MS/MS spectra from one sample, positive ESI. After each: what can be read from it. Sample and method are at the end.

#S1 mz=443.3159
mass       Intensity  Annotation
255.1221   56
219.1365   42
205.1236   316        C13H17O2+
197.0774   43
192.1124   62
191.1076   367        C12H15O2+
177.0921   167        C11H13O2+
165.0903   79
152.0795   97
151.0760   1000       C9H11O2+
149.1331   47         C11H17+
149.0968   252        C10H13O+
123.1166   45         C9H15+
123.0806   65
123.0420   56
121.1017   45         C9H13+
119.0865   43         C9H11+
109.1008   53         C8H13+
95.0860    40         C7H11+
81.0700    55         C6H9+
Assignment: [M+H]+ of C28H42O4; a weak lead is CC(=CCCC1(C)CCc2c(C)c(O)cc(C)c2O1)CCC=C(C)CCCC(C)C(=O)O or something close to it. Likely class: Prenol lipids. tR 468 s.
Possible structures for C28H42O4 [M+H]+ (probability): CC(=CCCC1(C)CCc2c(C)c(O)cc(C)c2O1)CCC=C(C)CCCC(C)C(=O)O: 0.08 | COc1cc(C)c2c(c1)CCC(C)(CCC=C(C)CCC=C(C)CCCC(C)C(=O)O)O2: 0.08 | CC(=CCCC1(C)CCc2cc(O)c(C)c(C)c2O1)CCC=C(C)CCCC(C)C(=O)O (in silico): 0.07 | COC(=O)C(C)CCCC(C)=CCCC(C)=CCCC1(C)CCc2cc(O)cc(C)c2O1: 0.04 | not listed: 0.73

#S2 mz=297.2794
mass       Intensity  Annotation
265.2520   197
247.2433   327        C18H31+ (loss of CH6O2)
177.1635   174
163.1490   324        C12H19+
149.1324   721        C11H17+
139.1129   192        C9H15O+
135.1175   958        C10H15+
125.0960   245        C8H13O+
123.1174   144        C9H15+
121.1021   1000       C9H13+
111.1183   178
111.0811   248        C7H11O+
109.1019   421        C8H13+
107.0862   777        C8H11+
97.1018    612        C7H13+
97.0648    385        C6H9O+
95.0859    655        C7H11+
93.0706    764        C7H9+
83.0865    438        C6H11+
81.0706    537        C6H9+
79.0545    303        C6H7+
69.0706    349        C5H9+
Assignment: C19H37O2+; most likely C19H36O2 as [M+H]+. No structure assigned. Likely class: Fatty Acyls. tR 487 s.

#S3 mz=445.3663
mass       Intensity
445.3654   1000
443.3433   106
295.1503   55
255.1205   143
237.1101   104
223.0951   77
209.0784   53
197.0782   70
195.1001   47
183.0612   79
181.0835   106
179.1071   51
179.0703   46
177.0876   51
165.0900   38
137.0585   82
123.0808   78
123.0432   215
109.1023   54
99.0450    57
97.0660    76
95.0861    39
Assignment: Low-mass fragments fit 95.0861 C7H11+. No formula scored well. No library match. tR 526 s.

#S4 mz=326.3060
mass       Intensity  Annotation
326.3060   183        C20H40NO2+ (precursor)
310.2851   165
309.2790   506        C20H37O2+ (loss of NH3)
308.2966   1000       C20H38NO+ (loss of H2O)
265.2528   110        C18H33O+ (loss of C2H7NO)
149.1328   139        C11H17+
135.1164   282        C10H15+
125.0979   136
123.1177   199        C9H15+
123.0795   150
121.0998   312
119.0878   112
109.1020   189        C8H13+
107.0859   284        C8H11+
97.1010    222        C7H13+
95.0873    481
93.0706    296        C7H9+
83.0853    452        C6H11+
81.0716    272
69.0698    186        C5H9+
67.0553    131        C5H7+
62.0615    134
Assignment: Tentatively the lipid NAE 18:1 (C20H39NO2, [M+H]+). tR 461 s.

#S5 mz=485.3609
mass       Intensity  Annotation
485.3615   1000       C29H50NaO4+ (precursor)
483.2550   89
295.1494   33
293.1771   37
268.1217   41
237.1095   73         C11H18NaO4+
223.0953   95         C10H16NaO4+
222.1213   35
209.0793   42         C9H14NaO4+
197.0790   56         C8H14NaO4+
195.1002   56         C9H16NaO3+
193.0859   55         C11H13O3+
183.0633   41         C7H12NaO4+
181.0844   51         C8H14NaO3+
151.1499   37
137.0570   77         C6H10NaO2+
123.0810   92
123.0426   120        C5H8NaO2+
121.0631   42         C6H10NaO+
111.1168   35         C8H15+
109.0652   33         C7H9O+
95.0860    35         C7H11+
Assignment: C29H50NaO4+; most likely C29H50O4 as [M+Na]+. No structure assigned. Likely class: Prenol lipids. This ion alone may not settle the call. tR 494 s.

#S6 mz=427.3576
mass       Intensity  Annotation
237.1087   74
205.1233   140        C13H17O2+
203.1078   72         C13H15O2+
191.1078   110        C12H15O2+
189.0901   53
177.0903   68
173.0979   48
166.0943   92
165.0916   1000       C10H13O2+
163.1116   101        C11H15O+
149.0973   100        C10H13O+
137.0973   51         C9H13O+
123.0428   53
109.1017   62         C8H13+
Assignment: C29H47O2+; most likely C29H46O2 as [M+H]+. No structure assigned. Likely class: Prenol lipids. tR 493 s.
Possible structures for C29H46O2 [M+H]+ (probability): CC(C)=CCCC(C)=CCCC(C)CCCC1(C)CCc2c(C)c(O)c(C)c(C)c2O1: 0.15 | Cc1c(C)c2c(c(C)c1O)CCC(C)(CCCC(C)CC=CC(C)C=CCC(C)C)O2: 0.05 | CC(C)=CCCC(C)CCCC(C)=CCCC1(C)CCc2c(C)c(O)c(C)c(C)c2O1 (in silico): 0.03 | not listed: 0.77

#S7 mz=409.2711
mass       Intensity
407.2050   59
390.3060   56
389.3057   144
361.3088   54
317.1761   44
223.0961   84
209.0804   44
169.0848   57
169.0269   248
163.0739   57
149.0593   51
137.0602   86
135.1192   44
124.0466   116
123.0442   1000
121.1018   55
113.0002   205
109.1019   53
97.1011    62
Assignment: Low-mass fragments fit 137.0602 C8H9O2+, 123.0442 C7H7O2+, 121.1018 C9H13+, 109.1019 C8H13+, 97.1011 C7H13+. No formula scored well. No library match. tR 459 s.

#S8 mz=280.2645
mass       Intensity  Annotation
263.2378   119        C18H31O+ (loss of NH3)
161.1326   163
147.1165   280        C11H15+
135.1170   185        C10H15+
133.1019   298        C10H13+
123.1173   178        C9H15+
121.1011   139        C9H13+
119.0865   281        C9H11+
111.0804   131        C7H11O+
109.1013   510        C8H13+
107.0861   286        C8H11+
105.0693   296        C8H9+
100.0758   131        C5H10NO+
97.1020    237        C7H13+
97.0659    124        C6H9O+
95.0858    1000       C7H11+
93.0703    344        C7H9+
91.0548    226        C7H7+
83.0859    228        C6H11+
81.0707    500        C6H9+
79.0548    181        C6H7+
69.0705    131        C5H9+
Assignment: Tentatively the lipid FA 18:2 amide (C18H33NO, [M+H]+). tR 451 s.

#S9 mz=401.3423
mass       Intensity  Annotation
255.1210   84
197.0784   78
191.1073   118        C12H15O2+
183.0624   54
177.0919   304        C11H13O2+
163.0749   158        C10H11O2+
151.0754   102        C9H11O2+
138.0640   122
137.0598   1000       C8H9O2+
123.0426   86
121.0650   62         C8H9O+
109.0661   74
Assignment: Best ion formula, uncertain: C27H45O2+. This scan alone may not settle the call. tR 501 s.

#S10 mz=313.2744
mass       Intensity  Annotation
263.2355   243
163.1489   261        C12H19+
161.1333   388        C12H17+
149.1330   499        C11H17+
147.1159   455
137.0963   231        C9H13O+
135.1163   522        C10H15+
133.1022   345        C10H13+
123.1161   234
123.0819   304
121.1013   916        C9H13+
119.0871   363
109.1014   942        C8H13+
107.0858   503        C8H11+
105.0702   288        C8H9+
97.1023    432        C7H13+
95.0860    1000       C7H11+
93.0709    399        C7H9+
91.0544    311        C7H7+
83.0869    343
81.0708    677        C6H9+
67.0560    198
Assignment: C19H37O3+; most likely C19H36O3 as [M+H]+. No structure assigned. Likely class: Fatty Acyls. This scan alone may not settle the call. tR 457 s.

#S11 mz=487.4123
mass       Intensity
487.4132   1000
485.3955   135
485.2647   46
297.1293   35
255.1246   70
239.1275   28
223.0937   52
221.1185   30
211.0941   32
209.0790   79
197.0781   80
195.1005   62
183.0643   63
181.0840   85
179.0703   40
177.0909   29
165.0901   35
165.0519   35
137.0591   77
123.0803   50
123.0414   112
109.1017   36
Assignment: Low-mass fragments fit 109.1017 C8H13+. No formula scored well. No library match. tR 561 s.

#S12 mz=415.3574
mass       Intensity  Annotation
209.0796   44
205.1229   52         C13H17O2+
191.1062   198        C12H15O2+
177.0913   62         C11H13O2+
152.0795   142
151.0759   1000       C9H11O2+
123.0802   59
123.0422   49
Assignment: Best ion formula, uncertain: C28H47O2+. Likely class: Prenol lipids. tR 516 s.
Possible structures for C28H46O2 [M+H]+ (probability): CC(C)=CCCC(C)CCCC(C)CCCC1(C)CCc2cc(O)c(C)c(C)c2O1: 0.28 | CC(C)=CCCC(C)CCCC(C)CCCC1(C)CCc2c(C)c(O)cc(C)c2O1: 0.13 | not listed: 0.59

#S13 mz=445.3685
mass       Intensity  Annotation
427.3565   100
255.1216   175
237.1114   118
231.1393   90         C15H19O2+
223.0939   99
221.1147   79
209.0804   107
206.1267   83
205.1242   225
197.0788   100
191.1086   94
181.0846   81
179.0674   77
175.1108   89
165.0905   1000       C10H13O2+
163.1123   90         C11H15O+
149.0957   185        C10H13O+
147.1161   108
137.0984   99
137.0572   82
135.1178   91         C10H15+
123.0428   170
Assignment: C29H49O3+; most likely C29H48O3 as [M+H]+. No structure assigned. Likely class: Prenol lipids. tR 494 s.

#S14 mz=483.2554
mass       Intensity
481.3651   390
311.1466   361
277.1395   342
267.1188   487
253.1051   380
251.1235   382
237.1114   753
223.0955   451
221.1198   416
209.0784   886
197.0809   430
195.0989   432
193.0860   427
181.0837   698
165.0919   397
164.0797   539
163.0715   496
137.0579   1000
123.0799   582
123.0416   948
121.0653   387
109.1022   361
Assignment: Low-mass fragments fit 165.0919 C10H13O2+, 121.0653 C8H9O+. No formula scored well. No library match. tR 493 s.

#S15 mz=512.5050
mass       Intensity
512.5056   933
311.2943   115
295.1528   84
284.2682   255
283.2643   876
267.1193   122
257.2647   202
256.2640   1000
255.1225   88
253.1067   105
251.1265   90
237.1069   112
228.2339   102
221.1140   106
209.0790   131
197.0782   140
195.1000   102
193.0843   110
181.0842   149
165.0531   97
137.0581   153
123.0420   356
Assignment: Best ion formula, uncertain: C32H66NO3+. This scan alone may not settle the call. tR 547 s.

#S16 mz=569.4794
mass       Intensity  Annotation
281.2487   595        C18H33O2+
263.2376   770        C18H31O+
253.2175   909        C16H29O2+
245.2286   412
235.2074   935
217.1959   1000       C16H25+
197.0806   328        C10H13O4+
189.1653   324
179.1451   320
161.1342   508
153.1274   316        C10H17O+
151.1133   388
147.1171   357        C11H15+
137.0961   395        C9H13O+
135.1171   862        C10H15+
123.0411   470
121.1019   520        C9H13+
111.1161   464        C8H15+
109.1002   479
97.1017    421        C7H13+
95.0858    439        C7H11+
83.0864    318        C6H11+
Assignment: Best ion formula, uncertain: C34H65O6+. This ion alone may not settle the call. tR 497 s.

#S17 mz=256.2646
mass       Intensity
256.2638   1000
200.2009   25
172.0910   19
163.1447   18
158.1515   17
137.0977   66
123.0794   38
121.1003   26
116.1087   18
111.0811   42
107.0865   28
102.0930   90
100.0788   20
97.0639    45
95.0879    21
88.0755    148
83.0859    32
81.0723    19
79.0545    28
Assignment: C16H34NO+; most likely C16H33NO as [M+H]+. No structure assigned. tR 471 s.

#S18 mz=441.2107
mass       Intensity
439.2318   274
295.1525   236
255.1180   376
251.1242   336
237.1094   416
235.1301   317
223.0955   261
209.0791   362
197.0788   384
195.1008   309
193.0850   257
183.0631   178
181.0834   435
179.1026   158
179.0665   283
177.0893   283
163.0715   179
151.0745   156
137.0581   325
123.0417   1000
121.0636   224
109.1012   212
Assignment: Losses from the precursor: C6H10O4 to 295.1525. Low-mass fragments fit 109.1012 C8H13+. No formula scored well. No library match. tR 570 s.

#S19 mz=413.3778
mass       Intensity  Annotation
255.1206   50
223.0944   52
209.0791   118
197.0799   46
190.1301   92
189.1277   587        C13H17O+
183.0614   43
181.0849   51
175.1126   94         C12H15O+
174.1053   55
151.0752   54
150.1005   92
149.0963   1000       C10H13O+
123.0420   81
121.1018   52         C9H13+
121.0635   42
Assignment: Likely alpha-Tocopherol, Cc1c(C)c2c(c(C)c1O)CCC(C)(CCCC(C)CCCC(C)CCCC(C)C)O2 or a close isomer (C29H50O2, [M+H-H2O]+). This scan alone may not settle the call. tR 478 s.
Possible structures for C29H50O2 [M+H-H2O]+ (probability): alpha-Tocopherol, Cc1c(C)c2c(c(C)c1O)CCC(C)(CCCC(C)CCCC(C)CCCC(C)C)O2: 0.87 | not listed: 0.13

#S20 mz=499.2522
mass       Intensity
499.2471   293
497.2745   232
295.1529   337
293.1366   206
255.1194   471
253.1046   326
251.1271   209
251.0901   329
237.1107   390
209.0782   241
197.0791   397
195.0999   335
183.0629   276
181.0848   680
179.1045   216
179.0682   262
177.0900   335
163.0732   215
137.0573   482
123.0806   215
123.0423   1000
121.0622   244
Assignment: No formula scored well. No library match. tR 578 s.

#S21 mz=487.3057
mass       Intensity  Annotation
484.3643   62
237.1129   102        C13H17O4+
231.1037   94
223.0952   80
221.1170   64         C13H17O3+
211.0972   83         C11H15O4+
209.0768   117
198.0818   79
197.0818   1000       C10H13O4+
195.0966   65
183.0637   76
181.0853   94
169.0849   102
151.0759   96         C9H11O2+
149.1334   77         C11H17+
147.1172   78         C11H15+
135.0806   62         C9H11O+
133.1013   60         C10H13+
123.0421   94
109.1011   89         C8H13+
97.0664    89
95.0862    63         C7H11+
Assignment: Best ion formula, uncertain: C29H43O6+. tR 473 s.

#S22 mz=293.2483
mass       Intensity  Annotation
237.1121   203
235.0951   94
173.1344   121
163.1496   139
149.1333   130        C11H17+
145.0989   92
137.1331   83         C10H17+
135.1176   163        C10H15+
133.1011   104        C10H13+
131.0866   131        C10H11+
123.0828   151
121.1017   226        C9H13+
119.0857   114        C9H11+
109.1010   429        C8H13+
107.0858   328        C8H11+
96.0889    107
95.0860    1000       C7H11+
95.0495    103        C6H7O+
93.0703    177        C7H9+
83.0853    99         C6H11+
81.0708    590        C6H9+
67.0560    260
Assignment: Tentatively the lipid FA 18:3 methyl ester (C19H32O2, [M+H]+). tR 448 s.

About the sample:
Organism: Mus musculus
MS platform: maXis
Preparation in this study: Fecal samples extracted with methanol; C18 reversed-phase UHPLC, Bruker maXis Impact, positive polarity LC-MS/MS.
This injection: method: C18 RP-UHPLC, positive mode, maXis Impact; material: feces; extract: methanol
Study: SEED Mouse Fecal
Repository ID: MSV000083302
